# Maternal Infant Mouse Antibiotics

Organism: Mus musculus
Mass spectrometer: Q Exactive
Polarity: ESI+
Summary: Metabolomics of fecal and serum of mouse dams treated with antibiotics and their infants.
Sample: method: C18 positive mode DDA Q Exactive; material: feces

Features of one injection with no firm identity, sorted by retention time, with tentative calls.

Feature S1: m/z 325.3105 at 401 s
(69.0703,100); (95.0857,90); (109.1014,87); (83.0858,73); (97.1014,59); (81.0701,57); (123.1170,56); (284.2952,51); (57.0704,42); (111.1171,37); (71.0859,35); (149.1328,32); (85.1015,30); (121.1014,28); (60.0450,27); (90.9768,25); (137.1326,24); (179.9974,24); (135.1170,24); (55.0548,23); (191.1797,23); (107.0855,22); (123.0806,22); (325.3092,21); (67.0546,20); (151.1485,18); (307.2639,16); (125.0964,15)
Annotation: Probably FA 21:1, C21H40O2, as [M+H]+. Estimated probability 0.79.
Assigned peaks: 325.3092 precursor; 151.1485 C11H19+; 149.1328 C11H17+; 137.1326 C10H17+; 135.1170 C10H15+; 125.0964 C8H13O+; 123.1170 C9H15+; 123.0806 C8H11O+; 121.1014 C9H13+; 111.1171 C8H15+; 109.1014 C8H13+; 107.0855 C8H11+; 97.1014 C7H13+; 95.0857 C7H11+; 85.1015 C6H13+; 83.0858 C6H11+; 81.0701 C6H9+; 71.0859 C5H11+; 69.0703 C5H9+; 67.0546 C5H7+; 57.0704 C4H9+; 55.0548 C4H7+

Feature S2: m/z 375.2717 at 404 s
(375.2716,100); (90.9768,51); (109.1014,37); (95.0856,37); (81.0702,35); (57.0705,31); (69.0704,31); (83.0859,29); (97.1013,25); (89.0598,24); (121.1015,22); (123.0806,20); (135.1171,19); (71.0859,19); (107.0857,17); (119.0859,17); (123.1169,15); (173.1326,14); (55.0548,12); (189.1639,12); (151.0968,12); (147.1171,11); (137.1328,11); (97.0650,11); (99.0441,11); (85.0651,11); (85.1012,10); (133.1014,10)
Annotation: Fragments with one fitting formula: 173.1326 C13H17+, 151.0968 C6H15O4+, 147.1171 C11H15+, 137.1328 C10H17+, 135.1171 C10H15+, 133.1014 C10H13+, 123.1169 C9H15+, 123.0806 C8H11O+, 121.1015 C9H13+, 119.0859 C9H11+, 109.1014 C8H13+, 107.0857 C8H11+, 99.0441 C5H7O2+, 97.1013 C7H13+, 97.0650 C6H9O+, 95.0856 C7H11+, 89.0598 C4H9O2+, 85.1012 C6H13+, 85.0651 C5H9O+, 83.0859 C6H11+, 81.0702 C6H9+, 71.0859 C5H11+, 69.0704 C5H9+, 57.0705 C4H9+, 55.0548 C4H7+. Commonly read as 89.0598 (polyethylene glycol unit), though other structures fit.

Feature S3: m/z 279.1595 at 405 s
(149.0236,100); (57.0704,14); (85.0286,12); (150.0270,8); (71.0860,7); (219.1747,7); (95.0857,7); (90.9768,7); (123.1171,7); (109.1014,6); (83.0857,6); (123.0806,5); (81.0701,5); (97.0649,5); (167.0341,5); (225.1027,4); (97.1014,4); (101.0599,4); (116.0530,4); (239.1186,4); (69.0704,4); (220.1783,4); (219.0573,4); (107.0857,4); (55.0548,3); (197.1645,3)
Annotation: C16H23O4+; most likely C16H22O4 as [M+H]+. No structure assigned. Class: Benzene and substituted derivatives. Estimated probability 1.00.
Ranked candidates for C16H22O4 [M+H]+: MEHP, CCCCC(CC)COC(=O)c1ccccc1C(=O)O (0.27); Dibutyl phthalate, CCCCOC(=O)c1ccccc1C(=O)OCCCC (0.09); Diisobutyl phthalate, CC(C)COC(=O)c1ccccc1C(=O)OCC(C)C (0.06); Octyl hydrogen phthalate, CCCCCCCCOC(=O)c1ccccc1C(=O)O (0.04); Di-tert-butyl phthalate, CC(C)(C)OC(=O)c1ccccc1C(=O)OC(C)(C)C (0.03); none of these (0.51)
Assigned peaks: 167.0341 C8H7O4+; 149.0236 C8H5O3+; 123.1171 C9H15+; 123.0806 C8H11O+; 109.1014 C8H13+; 97.1014 C7H13+; 97.0649 C6H9O+; 95.0857 C7H11+; 85.0286 C4H5O2+; 83.0857 C6H11+; 81.0701 C6H9+; 71.0860 C5H11+; 57.0704 C4H9+

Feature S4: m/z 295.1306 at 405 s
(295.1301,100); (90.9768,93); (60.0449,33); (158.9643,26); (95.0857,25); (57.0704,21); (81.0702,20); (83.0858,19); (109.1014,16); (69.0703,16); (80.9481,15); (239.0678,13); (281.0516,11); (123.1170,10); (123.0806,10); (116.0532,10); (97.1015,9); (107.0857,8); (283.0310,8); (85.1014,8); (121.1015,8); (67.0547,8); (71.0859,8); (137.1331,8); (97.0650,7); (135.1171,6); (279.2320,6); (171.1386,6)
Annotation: Precursor loses C4H8 to 239.0678. Fragments with one fitting formula: 171.1386 C10H19O2+, 137.1331 C10H17+, 135.1171 C10H15+, 123.1170 C9H15+, 123.0806 C8H11O+, 121.1015 C9H13+, 109.1014 C8H13+, 107.0857 C8H11+, 97.1015 C7H13+, 97.0650 C6H9O+, 95.0857 C7H11+, 85.1014 C6H13+, 83.0858 C6H11+, 81.0702 C6H9+, 71.0859 C5H11+, 69.0703 C5H9+, 67.0547 C5H7+, 60.0449 C2H6NO+, 57.0704 C4H9+.

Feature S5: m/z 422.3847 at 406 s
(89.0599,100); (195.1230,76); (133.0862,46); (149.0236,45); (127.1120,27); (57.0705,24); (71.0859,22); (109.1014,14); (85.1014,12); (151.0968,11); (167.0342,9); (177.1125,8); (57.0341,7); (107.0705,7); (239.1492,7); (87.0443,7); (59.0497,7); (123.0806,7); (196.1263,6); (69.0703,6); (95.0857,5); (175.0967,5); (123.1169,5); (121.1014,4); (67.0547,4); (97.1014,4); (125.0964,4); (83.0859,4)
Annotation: Best ion formula, uncertain: C23H52NO5+. Estimated probability 0.51.
Assigned peaks: 195.1230 C8H19O5+; 175.0967 C8H15O4+; 151.0968 C6H15O4+; 127.1120 C8H15O+; 123.1169 C9H15+; 123.0806 C8H11O+; 121.1014 C9H13+; 109.1014 C8H13+; 107.0705 C4H11O3+; 95.0857 C7H11+; 87.0443 C4H7O2+; 85.1014 C6H13+; 71.0859 C5H11+; 69.0703 C5H9+; 67.0547 C5H7+; 59.0497 C3H7O+; 57.0705 C4H9+; 57.0341 C3H5O+

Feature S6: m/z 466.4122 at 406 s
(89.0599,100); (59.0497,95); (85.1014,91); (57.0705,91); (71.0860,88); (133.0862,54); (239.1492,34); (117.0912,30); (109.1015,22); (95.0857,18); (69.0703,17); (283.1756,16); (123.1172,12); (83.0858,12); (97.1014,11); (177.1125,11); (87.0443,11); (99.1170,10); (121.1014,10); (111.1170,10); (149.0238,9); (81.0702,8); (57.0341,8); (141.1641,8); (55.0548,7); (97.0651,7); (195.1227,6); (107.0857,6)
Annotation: [M+NH4]+ of C25H52O6; a weak lead is CCCCCCCCCCCCCCCOCCOCCOCCOCCOCCO or something close to it. Estimated probability 0.50.
Ranked candidates for C25H52O6 [M+NH4]+: CCCCCCCCCCCCCCCOCCOCCOCCOCCOCCO (0.29); CC(C)CCCC(C)CCCC(C)CCOCCOCCOCCOCCOCCO (0.03); none of these (0.68)
Assigned peaks: 239.1492 C10H23O6+; 195.1227 C8H19O5+; 141.1641 C10H21+; 123.1172 C9H15+; 121.1014 C9H13+; 117.0912 C6H13O2+; 111.1170 C8H15+; 109.1015 C8H13+; 107.0857 C8H11+; 99.1170 C7H15+; 97.1014 C7H13+; 97.0651 C6H9O+; 95.0857 C7H11+; 87.0443 C4H7O2+; 85.1014 C6H13+; 83.0858 C6H11+; 81.0702 C6H9+; 71.0860 C5H11+; 69.0703 C5H9+; 59.0497 C3H7O+; 57.0705 C4H9+; 57.0341 C3H5O+; 55.0548 C4H7+

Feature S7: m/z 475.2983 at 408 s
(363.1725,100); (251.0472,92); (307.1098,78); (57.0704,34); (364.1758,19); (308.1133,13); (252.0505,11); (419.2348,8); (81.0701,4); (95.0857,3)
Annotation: C28H44O4P+; most likely C28H43O4P as [M+H]+. No structure assigned. Class: Organic phosphoric acids and derivatives. Estimated probability 0.88.
Ranked candidates for C28H43O4P [M+H]+: bis(2,4-ditert-butylphenyl) hydrogen phosphate, CC(C)(C)c1ccc(OP(=O)(O)Oc2ccc(C(C)(C)C)cc2C(C)(C)C)c(C(C)(C)C)c1 (0.30); bis(2,6-ditert-butylphenyl) hydrogen phosphate, CC(C)(C)c1cccc(C(C)(C)C)c1OP(=O)(O)Oc1c(C(C)(C)C)cccc1C(C)(C)C (0.07); CC(C)(C)CC(C)(C)c1ccc(OP(=O)(O)Oc2ccc(C(C)(C)CC(C)(C)C)cc2)cc1 (0.04); bis(3,5-ditert-butylphenyl) hydrogen phosphate, CC(C)(C)c1cc(OP(=O)(O)Oc2cc(C(C)(C)C)cc(C(C)(C)C)c2)cc(C(C)(C)C)c1 (0.03); none of these (0.56)
Assigned peaks: 419.2348 C24H36O4P+ loss of C4H8; 363.1725 C20H28O4P+; 307.1098 C16H20O4P+; 251.0472 C12H12O4P+; 81.0701 C6H9+; 57.0704 C4H9+

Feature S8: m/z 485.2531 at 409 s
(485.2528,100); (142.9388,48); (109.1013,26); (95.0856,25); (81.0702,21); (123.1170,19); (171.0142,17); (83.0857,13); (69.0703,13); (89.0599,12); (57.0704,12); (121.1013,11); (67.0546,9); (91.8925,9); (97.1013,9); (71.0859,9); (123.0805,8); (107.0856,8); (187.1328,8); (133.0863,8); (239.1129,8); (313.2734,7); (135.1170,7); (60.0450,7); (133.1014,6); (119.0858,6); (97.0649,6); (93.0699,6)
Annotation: Fragments with one fitting formula: 135.1170 C10H15+, 133.1014 C10H13+, 133.0863 C6H13O3+, 123.1170 C9H15+, 123.0805 C8H11O+, 121.1013 C9H13+, 119.0858 C9H11+, 109.1013 C8H13+, 107.0856 C8H11+, 97.1013 C7H13+, 97.0649 C6H9O+, 95.0856 C7H11+, 93.0699 C7H9+, 89.0599 C4H9O2+, 83.0857 C6H11+, 81.0702 C6H9+, 71.0859 C5H11+, 69.0703 C5H9+, 67.0546 C5H7+, 60.0450 C2H6NO+, 57.0704 C4H9+. Commonly read as 133.0863 (polyethylene glycol unit), 89.0599 (polyethylene glycol unit), though other structures fit.
